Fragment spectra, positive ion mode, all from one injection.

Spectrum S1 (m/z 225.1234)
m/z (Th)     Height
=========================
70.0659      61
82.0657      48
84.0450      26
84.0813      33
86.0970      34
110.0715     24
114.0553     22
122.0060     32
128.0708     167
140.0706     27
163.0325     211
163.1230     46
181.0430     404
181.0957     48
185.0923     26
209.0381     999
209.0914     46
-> Tentative composition C11H17N2O3+. Another ion of the same compound would help confirm this. Much of the strong signal is not assigned to this ion. Observed at 3.4 min.

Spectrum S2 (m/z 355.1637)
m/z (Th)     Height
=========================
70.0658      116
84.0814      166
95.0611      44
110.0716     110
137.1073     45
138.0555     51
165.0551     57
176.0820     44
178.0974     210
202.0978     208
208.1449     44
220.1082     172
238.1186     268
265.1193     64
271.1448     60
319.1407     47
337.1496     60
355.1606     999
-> By mass alone: 138.0555 C7H8NO2+, 137.1073 C8H13N2+, 110.0716 C5H8N3+, 95.0611 C5H7N2+, 84.0814 C5H10N+, 70.0658 C4H8N+. Commonly read as 110.0716 (histidine immonium), 84.0814 (lysine or pipecolate immonium), 70.0658 (proline immonium), though other structures fit. No confident formula. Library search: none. Observed at 3.4 min.

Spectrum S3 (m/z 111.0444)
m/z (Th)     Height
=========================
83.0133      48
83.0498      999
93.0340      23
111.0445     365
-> Likely formula C6H6O2 ([M+H]+, ion C6H7O2+). Observed at 3.4 min.
Ranked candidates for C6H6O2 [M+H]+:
- 5-Methylfurfural, Cc1ccc(C=O)o1 19%
- 2-Furanacetaldehyde, O=CCc1ccco1 6%
- Hydroquinone, Oc1ccc(O)cc1 5%
- Resorcinol, Oc1cccc(O)c1 3%
- 4-methylfuran-2-carbaldehyde, Cc1coc(C=O)c1 3%
- other 64%
Annotated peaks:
- 111.0445 C6H7O2+ precursor
- 83.0498 C5H7O+ (CO lost)
- 83.0133 C4H3O2+ (C2H4 lost)

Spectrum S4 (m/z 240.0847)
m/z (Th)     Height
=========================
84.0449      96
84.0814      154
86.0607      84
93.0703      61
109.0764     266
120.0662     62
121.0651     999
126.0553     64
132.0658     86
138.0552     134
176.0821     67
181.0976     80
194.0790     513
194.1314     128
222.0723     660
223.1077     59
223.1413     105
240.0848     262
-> Precursor loses CH2O2 to 194.0790. By mass alone: 132.0658 C5H10NO3+, 126.0553 C6H8NO2+, 120.0662 C4H10NO3+, 109.0764 C6H9N2+, 86.0607 C4H8NO+, 84.0814 C5H10N+, 84.0449 C4H6NO+. Commonly read as 84.0814 (lysine or pipecolate immonium), though other structures fit. No confident formula. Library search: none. Observed at 3.4 min.

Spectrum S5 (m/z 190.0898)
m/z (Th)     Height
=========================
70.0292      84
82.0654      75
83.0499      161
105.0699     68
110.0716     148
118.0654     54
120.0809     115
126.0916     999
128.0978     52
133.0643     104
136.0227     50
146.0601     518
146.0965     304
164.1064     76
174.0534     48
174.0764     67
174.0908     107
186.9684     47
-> Tentative composition C8H16NO2S+. Observed at 3.5 min.
Annotated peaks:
- 126.0916 C7H12NO+ (CH4OS lost)
- 120.0809 C8H10N+ (H6O2S lost)
- 118.0654 C8H8N+ (H8O2S lost)
- 105.0699 C8H9+ (H7NO2S lost)
- 83.0499 C5H7O+ (C3H9NOS lost)
- 82.0654 C5H8N+ (C3H8O2S lost)
- 70.0292 C3H4NO+ (C5H12OS lost)

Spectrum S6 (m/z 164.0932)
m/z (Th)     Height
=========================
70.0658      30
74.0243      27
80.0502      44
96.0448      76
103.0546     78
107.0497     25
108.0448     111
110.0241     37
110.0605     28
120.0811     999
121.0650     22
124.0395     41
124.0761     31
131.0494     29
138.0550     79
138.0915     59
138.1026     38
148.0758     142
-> By mass alone: 120.0811 C8H10N+, 108.0448 C6H6NO+, 103.0546 C8H7+, 96.0448 C5H6NO+. Commonly read as 120.0811 (phenylalanine immonium), though other structures fit. No confident formula. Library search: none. Observed at 3.5 min.

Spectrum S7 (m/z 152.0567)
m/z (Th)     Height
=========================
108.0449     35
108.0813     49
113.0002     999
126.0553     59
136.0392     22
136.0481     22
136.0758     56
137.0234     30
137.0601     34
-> Tentative composition C5H6N5O+. A better scan would help confirm this. Much of the strong signal is not assigned to this ion. Observed at 3.5 min.

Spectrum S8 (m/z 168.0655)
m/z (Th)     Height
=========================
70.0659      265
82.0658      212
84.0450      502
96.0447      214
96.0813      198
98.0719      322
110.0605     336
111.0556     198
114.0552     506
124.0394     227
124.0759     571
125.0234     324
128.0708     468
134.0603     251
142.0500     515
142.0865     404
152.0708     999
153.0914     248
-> Composition C8H10NO3+; not identified further. Observed at 3.6 min.
Annotated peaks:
- 142.0500 C6H8NO3+ (C2H2 lost)
- 125.0234 C6H5O3+ (C2H5N lost)
- 124.0759 C7H10NO+ (CO2 lost)
- 124.0394 C6H6NO2+ (C2H4O lost)
- 114.0552 C5H8NO2+ (C3H2O lost)
- 110.0605 C6H8NO+ (C2H2O2 lost)
- 96.0813 C6H10N+ (C2O3 lost)
- 96.0447 C5H6NO+ (C3H4O2 lost)
- 84.0450 C4H6NO+ (C4H4O2 lost)
- 82.0658 C5H8N+ (C3H2O3 lost)
- 70.0659 C4H8N+ (C4H2O3 lost)

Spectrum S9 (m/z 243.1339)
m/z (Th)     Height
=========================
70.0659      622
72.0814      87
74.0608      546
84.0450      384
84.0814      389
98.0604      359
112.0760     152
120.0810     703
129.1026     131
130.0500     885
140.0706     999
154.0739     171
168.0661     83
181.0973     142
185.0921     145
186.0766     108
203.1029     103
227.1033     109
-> Likely formula C11H18N2O4 ([M+H]+, ion C11H19N2O4+). Class: Carboxylic acids and derivatives. Observed at 3.6 min.
Annotated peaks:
- 227.1033 C10H15N2O4+ (CH4 lost)
- 203.1029 C8H15N2O4+ (C3H4 lost)
- 186.0766 C8H12NO4+ (C3H7N lost)
- 185.0921 C8H13N2O3+ (C3H6O lost)
- 181.0973 C9H13N2O2+ (C2H6O2 lost)
- 168.0661 C8H10NO3+ (C3H9NO lost)
- 154.0739 C7H10N2O2+•
- 140.0706 C7H10NO2+ (C4H9NO2 lost)
- 130.0500 C5H8NO3+ (C6H11NO lost)
- 129.1026 C6H13N2O+ (C5H6O3 lost)
- 120.0810 C8H10N+ (C3H9NO4 lost)
- 112.0760 C6H10NO+ (C5H9NO3 lost)
- 98.0604 C5H8NO+ (C6H11NO3 lost)
- 84.0814 C5H10N+ (C6H9NO4 lost)
- 84.0450 C4H6NO+ (C7H13NO3 lost)
- 74.0608 C3H8NO+ (C8H11NO3 lost)
- 72.0814 C4H10N+ (C7H9NO4 lost)
- 70.0659 C4H8N+ (C7H11NO4 lost)

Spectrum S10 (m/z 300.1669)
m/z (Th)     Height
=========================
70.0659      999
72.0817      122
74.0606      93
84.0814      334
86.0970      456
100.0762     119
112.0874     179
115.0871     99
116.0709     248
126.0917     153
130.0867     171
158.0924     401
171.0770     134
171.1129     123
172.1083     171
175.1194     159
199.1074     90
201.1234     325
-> Tentative composition C12H22N5O4+. Observed at 3.6 min.
Annotated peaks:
- 201.1234 C9H17N2O3+ (C3H5N3O lost)
- 199.1074 C9H15N2O3+ (C3H7N3O lost)
- 175.1194 C6H15N4O2+ (C6H7NO2 lost)
- 172.1083 C7H14N3O2+ (C5H8N2O2 lost)
- 171.1129 C8H15N2O2+ (C4H7N3O2 lost)
- 171.0770 C7H11N2O3+ (C5H11N3O lost)
- 158.0924 C6H12N3O2+ (C6H10N2O2 lost)
- 130.0867 C6H12NO2+ (C6H10N4O2 lost)
- 126.0917 C7H12NO+ (C5H10N4O3 lost)
- 116.0709 C5H10NO2+ (C7H12N4O2 lost)
- 115.0871 C5H11N2O+ (C7H11N3O3 lost)
- 112.0874 C5H10N3+ (C7H12N2O4 lost)
- 100.0762 C5H10NO+
- 86.0970 C5H12N+
- 84.0814 C5H10N+
- 74.0606 C3H8NO+
- 72.0817 C4H10N+
- 70.0659 C4H8N+

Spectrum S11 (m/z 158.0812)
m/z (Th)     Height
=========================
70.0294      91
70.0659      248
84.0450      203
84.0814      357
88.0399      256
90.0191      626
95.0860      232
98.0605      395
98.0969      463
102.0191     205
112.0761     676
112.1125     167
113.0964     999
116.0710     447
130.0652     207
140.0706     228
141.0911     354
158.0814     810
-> Composition C7H12NO3+; not identified further. Observed at 3.6 min.
Annotated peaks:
- 158.0814 C7H12NO3+ precursor
- 140.0706 C7H10NO2+ (H2O lost)
- 116.0710 C5H10NO2+ (C2H2O lost)
- 112.0761 C6H10NO+ (CH2O2 lost)
- 102.0191 C3H4NO3+ (C4H8 lost)
- 98.0605 C5H8NO+ (C2H4O2 lost)
- 90.0191 C2H4NO3+ (C5H8 lost)
- 88.0399 C3H6NO2+ (C4H6O lost)
- 84.0814 C5H10N+ (C2H2O3 lost)
- 84.0450 C4H6NO+ (C3H6O2 lost)
- 70.0659 C4H8N+ (C3H4O3 lost)
- 70.0294 C3H4NO+ (C4H8O2 lost)

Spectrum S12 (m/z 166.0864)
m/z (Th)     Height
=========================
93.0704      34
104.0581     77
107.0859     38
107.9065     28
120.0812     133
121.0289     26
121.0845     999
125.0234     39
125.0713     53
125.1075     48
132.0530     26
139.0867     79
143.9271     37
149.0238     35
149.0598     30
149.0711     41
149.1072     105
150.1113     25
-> Likely formula C9H11NO2 ([M+H]+, ion C9H12NO2+). Much of the strong signal is not assigned to this ion. Observed at 3.7 min.

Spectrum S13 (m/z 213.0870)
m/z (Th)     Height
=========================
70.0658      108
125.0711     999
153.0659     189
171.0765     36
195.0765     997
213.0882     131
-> [M+H]+ of C9H12N2O4; a weak lead is O=C(O)CC1NC(=O)C2CCCN2C1=O or something close to it. Class: Carboxylic acids and derivatives. Observed at 3.7 min.
Ranked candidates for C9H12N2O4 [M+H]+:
- O=C(O)CC1NC(=O)C2CCCN2C1=O 57%
- other 43%
Annotated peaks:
- 213.0882 C9H13N2O4+ precursor
- 195.0765 C9H11N2O3+ (H2O lost)
- 153.0659 C7H9N2O2+ (C2H4O2 lost)
- 125.0711 C6H9N2O+ (C3H4O3 lost)
- 70.0658 C4H8N+ (C5H5NO4 lost)

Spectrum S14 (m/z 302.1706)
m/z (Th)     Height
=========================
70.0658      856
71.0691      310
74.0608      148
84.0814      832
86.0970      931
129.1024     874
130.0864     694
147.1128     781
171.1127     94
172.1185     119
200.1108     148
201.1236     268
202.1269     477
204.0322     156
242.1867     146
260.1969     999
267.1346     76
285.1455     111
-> Tentative composition C13H24N3O5+. Class: Carboxylic acids and derivatives. Observed at 3.7 min.
Annotated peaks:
- 285.1455 C13H21N2O5+ (NH3 lost)
- 267.1346 C13H19N2O4+ (H2O + NH3 lost)
- 201.1236 C9H17N2O3+ (C4H7NO2 lost)
- 171.1127 C8H15N2O2+ (C5H9NO3 lost)
- 147.1128 C6H15N2O2+ (C7H9NO3 lost)
- 130.0864 C6H12NO2+ (C7H12N2O3 lost)
- 129.1024 C6H13N2O+ (C7H11NO4 lost)
- 86.0970 C5H12N+
- 84.0814 C5H10N+
- 74.0608 C3H8NO+
- 70.0658 C4H8N+

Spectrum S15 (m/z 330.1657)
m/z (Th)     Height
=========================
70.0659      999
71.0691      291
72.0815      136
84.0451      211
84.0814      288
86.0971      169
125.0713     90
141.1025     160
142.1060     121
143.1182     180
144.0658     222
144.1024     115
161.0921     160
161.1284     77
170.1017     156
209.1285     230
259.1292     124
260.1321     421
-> Tentative composition C14H24N3O6+. Observed at 3.7 min.
Annotated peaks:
- 259.1292 C11H19N2O5+ (C3H5NO lost)
- 209.1285 C11H17N2O2+ (C3H7NO4 lost)
- 161.1284 C7H17N2O2+ (C7H7NO4 lost)
- 161.0921 C6H13N2O3+ (C8H11NO3 lost)
- 144.1024 C7H14NO2+ (C7H10N2O4 lost)
- 144.0658 C6H10NO3+ (C8H14N2O3 lost)
- 143.1182 C7H15N2O+ (C7H9NO5 lost)
- 141.1025 C7H13N2O+ (C7H11NO5 lost)
- 125.0713 C6H9N2O+
- 86.0971 C5H12N+
- 84.0814 C5H10N+
- 84.0451 C4H6NO+
- 72.0815 C4H10N+
- 70.0659 C4H8N+

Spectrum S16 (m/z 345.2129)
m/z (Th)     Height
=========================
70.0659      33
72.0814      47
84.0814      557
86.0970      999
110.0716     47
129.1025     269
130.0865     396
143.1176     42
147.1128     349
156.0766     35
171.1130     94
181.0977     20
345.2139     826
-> Likely formula C15H28N4O5 ([M+H]+, ion C15H29N4O5+). Observed at 3.7 min.
Annotated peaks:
- 345.2139 C15H29N4O5+ precursor
- 171.1130 C8H15N2O2+ (C7H14N2O3 lost)
- 147.1128 C6H15N2O2+ (C9H14N2O3 lost)
- 143.1176 C7H15N2O+
- 130.0865 C6H12NO2+
- 129.1025 C6H13N2O+
- 110.0716 C5H8N3+
- 86.0970 C5H12N+
- 84.0814 C5H10N+
- 72.0814 C4H10N+

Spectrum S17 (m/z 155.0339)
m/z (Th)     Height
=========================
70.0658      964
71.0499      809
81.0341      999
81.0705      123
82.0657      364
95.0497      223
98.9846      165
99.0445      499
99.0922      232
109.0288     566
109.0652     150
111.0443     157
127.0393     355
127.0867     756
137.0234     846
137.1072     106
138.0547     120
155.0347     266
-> Precursor loses H2O to 137.0234, CO to 127.0393, CH2O2 to 109.0288, C2H2O3 to 81.0341. By mass alone: 127.0393 C6H7O3+, 111.0443 C6H7O2+, 109.0288 C6H5O2+, 99.0445 C5H7O2+, 95.0497 C6H7O+, 81.0341 C5H5O+, 71.0499 C4H7O+. No confident formula. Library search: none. Observed at 3.8 min.

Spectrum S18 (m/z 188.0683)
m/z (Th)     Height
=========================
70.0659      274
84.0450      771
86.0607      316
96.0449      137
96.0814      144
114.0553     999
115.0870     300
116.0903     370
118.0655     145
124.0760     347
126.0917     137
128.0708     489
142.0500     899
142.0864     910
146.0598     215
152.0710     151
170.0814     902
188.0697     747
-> By mass alone: 152.0710 C8H10NO2+, 142.0500 C6H8NO3+, 124.0760 C7H10NO+, 118.0655 C8H8N+, 114.0553 C5H8NO2+, 96.0814 C6H10N+, 96.0449 C5H6NO+, 86.0607 C4H8NO+, 84.0450 C4H6NO+. Commonly read as 84.0450 (glutamate or glutamine fragment), though other structures fit. No confident formula. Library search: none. Observed at 3.8 min.

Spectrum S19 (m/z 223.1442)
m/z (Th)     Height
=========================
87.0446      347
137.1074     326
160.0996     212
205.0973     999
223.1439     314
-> Composition C12H19N2O2+; not identified further. A better scan would help confirm this. Observed at 3.8 min.

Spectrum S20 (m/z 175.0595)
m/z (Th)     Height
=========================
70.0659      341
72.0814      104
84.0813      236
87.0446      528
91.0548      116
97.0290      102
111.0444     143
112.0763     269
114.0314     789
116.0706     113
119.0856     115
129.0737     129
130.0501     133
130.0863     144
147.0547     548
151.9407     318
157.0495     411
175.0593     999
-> Precursor loses H2O to 157.0495, CH2O2 + H2O to 111.0444. By mass alone: 130.0501 C5H8NO3+, 112.0763 C6H10NO+, 111.0444 C6H7O2+, 97.0290 C5H5O2+, 91.0548 C7H7+, 87.0446 C4H7O2+. No confident formula. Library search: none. Observed at 3.8 min.

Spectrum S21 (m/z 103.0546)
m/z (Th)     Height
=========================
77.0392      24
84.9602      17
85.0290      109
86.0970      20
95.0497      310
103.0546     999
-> Tentative composition C8H7+. Possibly formed in the source. Observed at 3.8 min.

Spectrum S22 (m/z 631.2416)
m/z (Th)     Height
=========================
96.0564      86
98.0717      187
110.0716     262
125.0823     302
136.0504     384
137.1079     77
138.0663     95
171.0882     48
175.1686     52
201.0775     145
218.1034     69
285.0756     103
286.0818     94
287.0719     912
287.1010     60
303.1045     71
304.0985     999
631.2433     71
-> By mass alone: 138.0663 C6H8N3O+, 137.1079 C8H13N2+, 125.0823 C5H9N4+, 110.0716 C5H8N3+, 98.0717 C4H8N3+. Commonly read as 110.0716 (histidine immonium), though other structures fit. No confident formula. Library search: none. Observed at 3.8 min.

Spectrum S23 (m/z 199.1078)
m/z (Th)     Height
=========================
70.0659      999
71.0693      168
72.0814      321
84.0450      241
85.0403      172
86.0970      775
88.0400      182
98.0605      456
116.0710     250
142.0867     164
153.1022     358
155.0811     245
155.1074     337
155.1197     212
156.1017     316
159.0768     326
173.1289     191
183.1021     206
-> Likely formula C9H14N2O3 ([M+H]+, ion C9H15N2O3+). Observed at 3.8 min.
Annotated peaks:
- 159.0768 C6H11N2O3+ (C3H4 lost)
- 156.1017 C8H14NO2+ (HNCO lost)
- 155.0811 C7H11N2O2+ (C2H4O lost)
- 153.1022 C8H13N2O+ (CH2O2 lost)
- 142.0867 C7H12NO2+ (C2H3NO lost)
- 116.0710 C5H10NO2+ (C4H5NO lost)
- 98.0605 C5H8NO+ (C4H7NO2 lost)
- 88.0400 C3H6NO2+ (C6H9NO lost)
- 86.0970 C5H12N+ (C4H3NO3 lost)
- 85.0403 C3H5N2O+ (C6H10O2 lost)
- 84.0450 C4H6NO+ (C5H9NO2 lost)
- 72.0814 C4H10N+ (C5H5NO3 lost)
- 70.0659 C4H8N+ (C5H7NO3 lost)

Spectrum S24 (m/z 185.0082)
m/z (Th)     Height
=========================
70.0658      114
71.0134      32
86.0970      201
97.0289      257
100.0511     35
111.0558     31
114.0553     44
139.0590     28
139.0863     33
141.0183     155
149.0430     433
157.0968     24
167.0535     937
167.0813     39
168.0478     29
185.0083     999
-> Likely siloxane background ion. Observed at 3.9 min.

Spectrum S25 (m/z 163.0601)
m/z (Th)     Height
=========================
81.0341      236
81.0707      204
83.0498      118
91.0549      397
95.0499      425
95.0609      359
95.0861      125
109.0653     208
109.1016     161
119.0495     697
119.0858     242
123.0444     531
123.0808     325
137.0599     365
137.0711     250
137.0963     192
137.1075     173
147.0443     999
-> Tentative composition C6H11O5+. Much of the strong signal is not assigned to this ion. Observed at 3.9 min.

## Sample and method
Organism: Streptomyces cattleya
Mass spectrometer: Q Exactive
Sample metadata: extract: PBS; medium: R5A; genotype: wild type
Title: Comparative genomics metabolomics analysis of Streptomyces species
